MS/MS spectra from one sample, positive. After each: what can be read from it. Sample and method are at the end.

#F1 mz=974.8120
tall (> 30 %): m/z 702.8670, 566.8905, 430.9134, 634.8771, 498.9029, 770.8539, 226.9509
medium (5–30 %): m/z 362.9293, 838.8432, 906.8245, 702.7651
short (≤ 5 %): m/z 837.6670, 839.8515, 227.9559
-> Likely salt cluster ion: C14H14O28Na15+. Elutes at 1038 s.

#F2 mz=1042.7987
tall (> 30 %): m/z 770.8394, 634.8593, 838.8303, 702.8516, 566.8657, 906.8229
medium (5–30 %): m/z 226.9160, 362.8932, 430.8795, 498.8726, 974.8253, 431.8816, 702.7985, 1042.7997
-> Likely salt cluster ion: C15H13O28F3Na15+. This scan alone may not settle the call. Elutes at 1040 s.

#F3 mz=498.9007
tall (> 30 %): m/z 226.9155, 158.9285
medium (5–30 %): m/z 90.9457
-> Reads as inorganic or metal-containing ion. This scan alone may not settle the call. Elutes at 1041 s.

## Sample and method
Source: Homo sapiens
MS platform: 6545 Q-TOF LC/MS
Gradient duration: 120 min
Dose: 10 uL injection
Project: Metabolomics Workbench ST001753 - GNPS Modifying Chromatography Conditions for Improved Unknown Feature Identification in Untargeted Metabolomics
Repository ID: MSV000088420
